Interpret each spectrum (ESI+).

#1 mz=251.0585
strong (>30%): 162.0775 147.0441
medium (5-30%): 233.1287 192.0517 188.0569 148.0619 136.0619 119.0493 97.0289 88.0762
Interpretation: Low-mass fragments fit 97.0289 C5H5O2+. No formula scored well. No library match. The spectrum may be mixed. tR 304 s. CE 40.

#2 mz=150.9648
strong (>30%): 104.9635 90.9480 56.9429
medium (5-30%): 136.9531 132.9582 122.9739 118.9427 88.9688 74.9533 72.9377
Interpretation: Likely inorganic or metal-containing ion. The spectrum may be mixed. tR 241 s. CE 40.

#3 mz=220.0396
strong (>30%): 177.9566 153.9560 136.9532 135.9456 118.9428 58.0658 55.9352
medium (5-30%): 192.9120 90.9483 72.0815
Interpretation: Likely inorganic or metal-containing ion. The spectrum may be mixed. tR 238 s. CE 40.

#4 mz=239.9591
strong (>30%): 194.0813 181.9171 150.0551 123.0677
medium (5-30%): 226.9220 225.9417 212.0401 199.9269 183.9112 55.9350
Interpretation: No formula scored well. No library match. The spectrum may be mixed. tR 167 s. CE 40.

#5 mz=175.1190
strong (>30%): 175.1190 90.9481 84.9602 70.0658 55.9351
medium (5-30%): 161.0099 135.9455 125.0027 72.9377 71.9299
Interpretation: Best ion formula, uncertain: C6H15N4O2+. Much of the strong signal is not assigned to this ion. The spectrum may be mixed. tR 182 s. CE 40.

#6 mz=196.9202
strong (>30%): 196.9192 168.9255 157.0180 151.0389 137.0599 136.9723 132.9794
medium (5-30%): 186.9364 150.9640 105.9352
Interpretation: Losses from the precursor: CO to 168.9255. No formula scored well. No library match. The spectrum may be mixed. tR 268 s. CE 40.

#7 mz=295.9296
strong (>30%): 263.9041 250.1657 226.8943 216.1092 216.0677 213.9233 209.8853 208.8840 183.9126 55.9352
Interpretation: Likely inorganic or metal-containing ion. The spectrum may be mixed. tR 169 s. CE 40.

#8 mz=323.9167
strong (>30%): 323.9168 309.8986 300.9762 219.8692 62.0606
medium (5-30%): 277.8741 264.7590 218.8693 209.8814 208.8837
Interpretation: Likely inorganic or metal-containing ion. tR 167 s. CE 40.

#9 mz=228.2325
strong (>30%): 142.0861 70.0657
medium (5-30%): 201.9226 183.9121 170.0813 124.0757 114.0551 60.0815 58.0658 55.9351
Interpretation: Low-mass fragments fit 70.0657 C4H8N+, 60.0815 C3H10N+, 58.0658 C3H8N+. Possible markers: 70.0657 (proline immonium). No formula scored well. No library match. The spectrum may be mixed. tR 184 s. CE 40.

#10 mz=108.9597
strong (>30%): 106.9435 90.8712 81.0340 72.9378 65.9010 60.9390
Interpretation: Likely inorganic or metal-containing ion. The spectrum may be mixed. tR 256 s. CE 40.

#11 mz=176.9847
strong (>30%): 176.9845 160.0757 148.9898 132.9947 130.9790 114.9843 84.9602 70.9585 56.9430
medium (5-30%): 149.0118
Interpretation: Losses from the precursor: CO to 148.9898, CO2 to 132.9947, CH2O2 to 130.9790. No formula scored well. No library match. The spectrum may be mixed. tR 272 s. CE 40.

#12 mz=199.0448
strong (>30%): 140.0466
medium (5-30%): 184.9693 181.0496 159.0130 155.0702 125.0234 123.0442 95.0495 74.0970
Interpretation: No formula scored well. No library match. The spectrum may be mixed. tR 245 s. CE 40.

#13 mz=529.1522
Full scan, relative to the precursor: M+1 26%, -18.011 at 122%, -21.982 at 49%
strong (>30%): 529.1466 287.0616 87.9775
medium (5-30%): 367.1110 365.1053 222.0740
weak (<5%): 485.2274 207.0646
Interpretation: Formula candidates: C15H31N4NaO13P+, score 0.19. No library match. tR 295 s. CE 40.

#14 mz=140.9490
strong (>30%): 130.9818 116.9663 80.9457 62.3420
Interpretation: Likely inorganic or metal-containing ion. The spectrum may be mixed. tR 239 s. CE 40.

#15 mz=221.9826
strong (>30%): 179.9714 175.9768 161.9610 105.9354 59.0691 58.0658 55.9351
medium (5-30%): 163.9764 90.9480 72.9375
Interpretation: Likely inorganic or metal-containing ion. The spectrum may be mixed. tR 277 s. CE 40.

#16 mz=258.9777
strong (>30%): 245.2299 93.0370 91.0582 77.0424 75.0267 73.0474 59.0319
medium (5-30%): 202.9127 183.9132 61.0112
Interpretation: No formula scored well. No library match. The spectrum may be mixed. tR 168 s. CE 40.

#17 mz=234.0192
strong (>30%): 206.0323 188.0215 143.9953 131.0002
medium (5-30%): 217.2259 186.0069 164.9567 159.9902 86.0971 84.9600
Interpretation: No formula scored well. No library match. The spectrum may be mixed. tR 199 s. CE 40.

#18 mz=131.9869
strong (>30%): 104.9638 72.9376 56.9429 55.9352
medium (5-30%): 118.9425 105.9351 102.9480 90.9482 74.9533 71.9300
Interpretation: Likely inorganic or metal-containing ion. The spectrum may be mixed. tR 175 s. CE 40.

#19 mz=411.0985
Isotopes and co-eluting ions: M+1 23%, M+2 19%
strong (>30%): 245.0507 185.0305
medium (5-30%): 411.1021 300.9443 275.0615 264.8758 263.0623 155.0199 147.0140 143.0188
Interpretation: Formula candidates: C19H18F3N2O3S+, score 0.33. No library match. tR 178 s. CE 40.

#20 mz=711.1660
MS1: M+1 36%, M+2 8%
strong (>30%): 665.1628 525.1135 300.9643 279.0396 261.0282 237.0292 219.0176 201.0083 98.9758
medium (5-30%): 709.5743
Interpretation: Losses from the precursor: CH2O2 to 665.1628. Formula candidates: C37H33N2O9P2+, score 0.11. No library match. tR 286 s. CE 40.

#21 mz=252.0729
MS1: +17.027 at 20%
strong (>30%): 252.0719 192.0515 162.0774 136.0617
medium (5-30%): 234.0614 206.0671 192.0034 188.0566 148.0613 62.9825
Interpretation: Losses from the precursor: CH2O2 to 206.0671, C2H4O2 to 192.0515, CH2O2 + H2O to 188.0566. Low-mass fragments fit 148.0613 C5H10NO4+. No formula scored well. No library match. tR 309 s. CE 40.

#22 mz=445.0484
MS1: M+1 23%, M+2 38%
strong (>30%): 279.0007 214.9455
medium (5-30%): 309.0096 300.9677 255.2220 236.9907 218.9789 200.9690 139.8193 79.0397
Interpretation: Low-mass fragments fit 79.0397 C2H7O3+. Formula candidates: C15H17N4O8S2+, score 0.33. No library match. tR 178 s. CE 40.

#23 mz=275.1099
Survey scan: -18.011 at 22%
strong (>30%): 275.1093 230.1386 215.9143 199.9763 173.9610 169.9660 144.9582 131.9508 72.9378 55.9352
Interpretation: No formula scored well. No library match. tR 183 s. CE 40.

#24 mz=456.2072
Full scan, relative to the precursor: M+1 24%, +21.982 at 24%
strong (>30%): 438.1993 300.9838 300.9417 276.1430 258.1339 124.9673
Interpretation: Best ion formula, uncertain: C18H34NO12+. This spectrum alone may not be enough to confirm it. tR 276 s. CE 40.

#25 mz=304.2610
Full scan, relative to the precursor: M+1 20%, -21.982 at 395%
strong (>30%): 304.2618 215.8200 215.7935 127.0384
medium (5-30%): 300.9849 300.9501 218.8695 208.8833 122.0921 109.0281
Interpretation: Ion formula C18H35NNaO+; adduct and structure open. This ion alone may not settle the call. Much of the strong signal is not assigned to this ion. tR 233 s. CE 40.

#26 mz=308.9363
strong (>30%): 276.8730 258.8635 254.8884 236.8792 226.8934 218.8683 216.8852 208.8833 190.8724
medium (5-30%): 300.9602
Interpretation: Likely inorganic or metal-containing ion. The spectrum may be mixed. tR 271 s. CE 40.

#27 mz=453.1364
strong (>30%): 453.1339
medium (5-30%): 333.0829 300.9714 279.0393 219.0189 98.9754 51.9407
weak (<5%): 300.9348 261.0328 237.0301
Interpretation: No formula scored well. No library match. tR 288 s. CE 40.

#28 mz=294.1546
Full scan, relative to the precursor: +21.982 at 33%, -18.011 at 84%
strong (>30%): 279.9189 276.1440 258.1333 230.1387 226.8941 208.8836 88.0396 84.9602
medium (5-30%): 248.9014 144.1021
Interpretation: Likely formula C12H23NO7 ([M+H]+, ion C12H24NO7+). Much of the strong signal is not assigned to this ion. tR 281 s. CE 40.

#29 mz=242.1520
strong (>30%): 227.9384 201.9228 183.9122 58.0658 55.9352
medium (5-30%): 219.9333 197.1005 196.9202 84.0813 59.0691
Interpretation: Low-mass fragments fit 84.0813 C5H10N+, 58.0658 C3H8N+. Possible markers: 84.0813 (lysine or pipecolate immonium). No formula scored well. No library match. The spectrum may be mixed. tR 186 s. CE 40.

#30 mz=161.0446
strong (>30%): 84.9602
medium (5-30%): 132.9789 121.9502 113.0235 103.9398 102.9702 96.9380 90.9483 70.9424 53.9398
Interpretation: Best ion formula, uncertain: C6H9O5+. This spectrum alone may not be enough to confirm it. Much of the strong signal is not assigned to this ion. The spectrum may be mixed. tR 269 s. CE 40.

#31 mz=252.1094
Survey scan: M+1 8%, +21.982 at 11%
strong (>30%): 136.0616 [C5H6N5+ (C5H8O3 lost)]
medium (5-30%): 252.1092 [precursor] 192.0517 [C7H6N5O2+ (C3H8O lost)] 162.0775 [C7H8N5+ (C3H6O3 lost)]
Interpretation: [M+H]+ of C10H13N5O3; probably Deoxyadenosine, Nc1ncnc2c1ncn2C1CC(O)C(CO)O1 or a near isomer. tR 224 s. CE 40.

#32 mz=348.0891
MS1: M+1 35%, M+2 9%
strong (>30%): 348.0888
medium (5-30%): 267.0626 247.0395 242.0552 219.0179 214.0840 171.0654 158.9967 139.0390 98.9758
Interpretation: Low-mass fragments fit 139.0390 C7H7O3+. No formula scored well. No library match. tR 287 s. CE 40.

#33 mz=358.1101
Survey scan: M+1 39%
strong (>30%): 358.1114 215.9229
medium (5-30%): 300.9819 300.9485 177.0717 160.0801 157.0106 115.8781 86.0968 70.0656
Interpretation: Low-mass fragments fit 86.0968 C5H12N+, 70.0656 C4H8N+. No formula scored well. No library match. tR 196 s. CE 40.

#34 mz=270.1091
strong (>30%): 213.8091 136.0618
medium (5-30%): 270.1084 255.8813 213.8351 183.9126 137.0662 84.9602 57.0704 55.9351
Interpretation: Low-mass fragments fit 136.0618 C5H6N5+, 57.0704 C4H9+. Possible markers: 136.0618 (protonated adenine). No formula scored well. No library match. The spectrum may be mixed. tR 217 s. CE 40.

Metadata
Source: Triticum aestivum
Acquired on: Thermo Q Exactive HF-X Orbitrap
Method: positive polarity, C18
Strain: Zhoumai 22
Extract: 80% methanol
Material: grain
Sample: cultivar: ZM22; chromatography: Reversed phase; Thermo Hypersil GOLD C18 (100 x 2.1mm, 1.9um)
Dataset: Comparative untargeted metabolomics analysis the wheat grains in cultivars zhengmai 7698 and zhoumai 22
